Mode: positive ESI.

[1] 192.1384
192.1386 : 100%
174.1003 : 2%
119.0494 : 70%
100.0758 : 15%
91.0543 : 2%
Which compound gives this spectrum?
Tentatively DEET, CCN(CC)C(=O)c1cccc(C)c1 (C12H17NO, [M+H]+). Class: Benzene and substituted derivatives. Eluted at 444 s.
Annotated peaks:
  100.0758 C5H10NO+ loss of C7H8
  119.0494 C8H7O+ loss of C4H11N
  192.1386 precursor
Structure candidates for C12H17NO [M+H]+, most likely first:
  DEET, CCN(CC)C(=O)c1cccc(C)c1, p=60%
  N,N-diethyl-4-methylbenzamide, CCN(CC)C(=O)c1ccc(C)cc1, p=7%
  something else, p=33%

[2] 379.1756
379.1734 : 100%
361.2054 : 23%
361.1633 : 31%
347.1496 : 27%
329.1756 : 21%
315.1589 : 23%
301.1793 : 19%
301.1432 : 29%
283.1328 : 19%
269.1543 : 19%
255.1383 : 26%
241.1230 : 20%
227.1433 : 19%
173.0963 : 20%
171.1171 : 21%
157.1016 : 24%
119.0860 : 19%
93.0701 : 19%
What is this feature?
Ion C20H27O7+, likely [M+H]+ of C20H26O7; structure open. Eluted at 446 s.
Annotated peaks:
  93.0701 C7H9+
  119.0860 C9H11+
  157.1016 C12H13+
  171.1171 C13H15+
  173.0963 C12H13O+
  227.1433 C16H19O+
  241.1230 C16H17O2+
  255.1383 C17H19O2+
  269.1543 C18H21O2+
  283.1328 C18H19O3+ loss of C2H8O4
  301.1432 C18H21O4+ loss of C2H6O3
  301.1793 C19H25O3+ loss of CH2O4
  315.1589 C19H23O4+ loss of CH2O2 + H2O
  347.1496 C19H23O6+ loss of CH4O
  379.1734 precursor

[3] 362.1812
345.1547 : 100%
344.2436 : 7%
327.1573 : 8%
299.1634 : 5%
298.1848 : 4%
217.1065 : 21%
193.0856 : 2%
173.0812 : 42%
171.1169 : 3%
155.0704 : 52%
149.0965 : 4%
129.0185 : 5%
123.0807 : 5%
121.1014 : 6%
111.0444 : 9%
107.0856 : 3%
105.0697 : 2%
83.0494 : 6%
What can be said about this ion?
Tentatively 1,4,11,14-tetraoxacycloicosane-5,10,15,20-tetrone, O=C1CCCCC(=O)OCCOC(=O)CCCCC(=O)OCCO1 (C16H24O8, [M+NH4]+). Class: Carboxylic acids and derivatives. Eluted at 452 s.
Annotated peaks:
  83.0494 C5H7O+
  111.0444 C6H7O2+
  121.1014 C9H13+
  123.0807 C8H11O+
  129.0185 C5H5O4+
  149.0965 C10H13O+
  155.0704 C8H11O3+
  173.0812 C8H13O4+
  217.1065 C10H17O5+
  345.1547 C16H25O8+ loss of NH3
Structure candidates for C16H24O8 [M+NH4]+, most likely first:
  1,4,11,14-tetraoxacycloicosane-5,10,15,20-tetrone, O=C1CCCCC(=O)OCCOC(=O)CCCCC(=O)OCCO1, p=51%
  1,6,11,16-tetraoxacycloicosane-2,5,12,15-tetrone, O=C1CCC(=O)OCCCCOC(=O)CCC(=O)OCCCCO1, p=3%
  something else, p=46%

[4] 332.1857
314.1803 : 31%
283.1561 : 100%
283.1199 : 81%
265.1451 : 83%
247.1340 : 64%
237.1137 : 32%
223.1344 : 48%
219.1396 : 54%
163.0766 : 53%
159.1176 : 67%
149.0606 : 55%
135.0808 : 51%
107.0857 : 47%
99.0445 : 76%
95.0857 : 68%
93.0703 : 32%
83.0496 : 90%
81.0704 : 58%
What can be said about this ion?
Low-mass fragments fit 159.1176 C12H15+, 135.0808 C9H11O+, 107.0857 C8H11+, 99.0445 C5H7O2+, 95.0857 C7H11+, 93.0703 C7H9+, 83.0496 C5H7O+, 81.0704 C6H9+. No formula scored well. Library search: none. Eluted at 458 s.

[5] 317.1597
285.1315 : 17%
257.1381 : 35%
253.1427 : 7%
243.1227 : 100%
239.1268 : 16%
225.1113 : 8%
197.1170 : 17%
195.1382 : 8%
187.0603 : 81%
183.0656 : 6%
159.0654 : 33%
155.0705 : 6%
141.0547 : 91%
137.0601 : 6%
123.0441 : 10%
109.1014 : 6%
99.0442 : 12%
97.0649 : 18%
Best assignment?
Ion C15H25O7+, likely [M+H]+ of C15H24O7; structure open. Eluted at 463 s.
Annotated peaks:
  97.0649 C6H9O+
  99.0442 C5H7O2+
  109.1014 C8H13+
  123.0441 C7H7O2+
  137.0601 C8H9O2+
  141.0547 C7H9O3+
  155.0705 C8H11O3+
  159.0654 C7H11O4+
  183.0656 C9H11O4+
  187.0603 C8H11O5+
  195.1382 C12H19O2+
  197.1170 C11H17O3+
  243.1227 C12H19O5+ loss of C3H6O2
  253.1427 C14H21O4+ loss of CH2O2 + H2O
  257.1381 C13H21O5+ loss of C2H4O2

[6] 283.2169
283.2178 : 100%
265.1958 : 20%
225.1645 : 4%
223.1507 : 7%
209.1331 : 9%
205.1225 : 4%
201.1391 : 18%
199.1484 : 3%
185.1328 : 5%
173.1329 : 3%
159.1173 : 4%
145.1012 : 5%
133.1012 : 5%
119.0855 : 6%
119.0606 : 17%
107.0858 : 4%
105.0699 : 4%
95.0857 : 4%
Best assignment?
Ion C19H27N2+, likely [M+H]+ of C19H26N2; structure open. A better scan would help confirm this. Eluted at 465 s.
Annotated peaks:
  95.0857 C7H11+
  105.0699 C8H9+
  107.0858 C8H11+
  119.0606 C7H7N2+
  119.0855 C9H11+
  133.1012 C10H13+
  145.1012 C11H13+
  159.1173 C12H15+
  173.1329 C13H17+
  185.1328 C14H17+ loss of C5H10N2
  199.1484 C15H19+ loss of C4H8N2
  201.1391 C13H17N2+ loss of C6H10
  209.1331 C16H17+ loss of C3H10N2
  225.1645 C17H21+ loss of C2H6N2
  283.2178 precursor

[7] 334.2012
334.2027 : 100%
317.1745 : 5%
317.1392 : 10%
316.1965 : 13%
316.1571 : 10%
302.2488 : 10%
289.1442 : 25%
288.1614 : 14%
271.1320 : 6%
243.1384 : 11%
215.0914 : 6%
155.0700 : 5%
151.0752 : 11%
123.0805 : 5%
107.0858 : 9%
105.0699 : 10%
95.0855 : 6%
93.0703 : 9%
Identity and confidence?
The ion is C19H28NO4+. A better scan would help confirm this. Eluted at 467 s.
Annotated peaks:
  93.0703 C7H9+
  95.0855 C7H11+
  105.0699 C8H9+
  107.0858 C8H11+
  123.0805 C8H11O+
  151.0752 C9H11O2+
  155.0700 C8H11O3+
  243.1384 C16H19O2+ loss of C3H9NO2
  271.1320 C17H19O3+ loss of C2H9NO
  289.1442 C17H21O4+ loss of C2H7N
  317.1745 C19H25O4+ loss of NH3
  334.2027 precursor

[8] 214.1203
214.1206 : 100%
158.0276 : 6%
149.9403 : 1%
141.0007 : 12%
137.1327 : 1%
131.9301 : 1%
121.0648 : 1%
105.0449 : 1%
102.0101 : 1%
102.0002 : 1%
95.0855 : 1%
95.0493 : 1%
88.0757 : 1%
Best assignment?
Low-mass fragments fit 121.0648 C8H9O+, 95.0855 C7H11+, 95.0493 C6H7O+, 88.0757 C4H10NO+. No formula scored well. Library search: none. Eluted at 468 s.

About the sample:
Organism listed for the study: Coral reef
Preparation in this study: Solid-phase extraction of dissolved organic matter from seawater incubations; LC-MS/MS on Q Exactive; feature-based molecular networking with MZmine2.
Sample: setting: coral reef, Mo'orea (mesocosm incubation); material: seawater exudate (dissolved organic matter)
Title: IIN - Coral Reef Metabolites Moorea
